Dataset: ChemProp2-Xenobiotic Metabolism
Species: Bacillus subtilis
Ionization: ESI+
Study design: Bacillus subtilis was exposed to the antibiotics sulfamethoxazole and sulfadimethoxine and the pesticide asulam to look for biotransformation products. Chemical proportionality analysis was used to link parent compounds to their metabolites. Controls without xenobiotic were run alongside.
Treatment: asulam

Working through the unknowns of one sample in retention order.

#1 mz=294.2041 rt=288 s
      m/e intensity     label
  57.0704         6   C4H9+
  74.0971       100 C4H12N+
 105.0700        12   C8H9+
 151.8759         6
 219.0338        24
 294.2036         8 C15H29NNaO3+ (precursor)
Assignment: Ion formula probably C15H29NNaO3+.
Possible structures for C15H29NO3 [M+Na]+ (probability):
N-Dodecanoyl-N-methylglycine, CCCCCCCCCCCC(=O)N(C)CC(=O)O: 0.30
something else: 0.70

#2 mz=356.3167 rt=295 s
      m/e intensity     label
  57.0707        10   C4H9+
  62.9561         5
  74.0970       100 C4H12N+
 168.2120         5
 269.1078         6
 273.7346         6
 310.0990        35
 314.2701        10 C18H36NO3+
 328.1084        16
Assignment: Ion formula probably C21H42NO3+.

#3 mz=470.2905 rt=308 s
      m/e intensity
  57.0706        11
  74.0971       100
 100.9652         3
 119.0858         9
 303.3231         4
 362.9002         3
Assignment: Formula candidates: C28H40NO5+ (41% of fragment height). If right, neutral C28H39NO5, [M+H]+. Assuming C28H40NO5+: main product ions: 119.0858 C9H11+, 74.0971 C4H12N+, 57.0706 C4H9+.

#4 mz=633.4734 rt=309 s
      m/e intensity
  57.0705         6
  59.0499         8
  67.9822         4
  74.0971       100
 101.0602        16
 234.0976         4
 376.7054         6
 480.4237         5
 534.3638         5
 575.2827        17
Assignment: Fragments with one fitting formula: 101.0602 C5H9O2+, 74.0971 C4H12N+.

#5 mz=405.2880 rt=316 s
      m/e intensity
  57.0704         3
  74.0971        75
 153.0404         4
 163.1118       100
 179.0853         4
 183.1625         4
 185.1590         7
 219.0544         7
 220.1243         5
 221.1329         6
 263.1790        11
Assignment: Fragments with one fitting formula: 163.1118 C11H15O+, 74.0971 C4H12N+.

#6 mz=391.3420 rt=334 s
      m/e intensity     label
  57.0706         5   C4H9+
  71.0860         4  C5H11+
  89.0602       100
 107.0707        10 C4H11O3+
 133.0860        36
 151.0959         7 C6H15O4+
 177.1122         4
 195.1226        22 C8H19O5+
Assignment: Likely 2-[2-[2-(2-tetradecoxyethoxy)ethoxy]ethoxy]ethanol, CCCCCCCCCCCCCCOCCOCCOCCOCCO or a close isomer (C22H46O5, [M+H]+).
Possible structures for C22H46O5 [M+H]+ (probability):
2-[2-[2-(2-tetradecoxyethoxy)ethoxy]ethoxy]ethanol, CCCCCCCCCCCCCCOCCOCCOCCOCCO: 0.72
something else: 0.28

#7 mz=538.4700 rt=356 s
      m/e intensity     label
  57.0706        11   C4H9+
  71.9129         5
  73.9942         7
  74.0971       100
 255.1911         6
 303.3298        14
 314.8198         8
Assignment: Ion formula probably C29H64NO7+. This scan alone may not settle the call.

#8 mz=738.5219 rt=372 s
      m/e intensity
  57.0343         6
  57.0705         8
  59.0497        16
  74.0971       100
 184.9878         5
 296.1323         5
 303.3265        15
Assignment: Formula candidates: C45H73NO5P+ (77% of fragment height). Fragments with one fitting formula: 74.0971 C4H12N+, 59.0497 C3H7O+, 57.0705 C4H9+.

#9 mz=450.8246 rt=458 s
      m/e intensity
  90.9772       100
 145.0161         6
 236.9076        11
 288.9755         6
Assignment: Reads as inorganic or metal-containing ion.
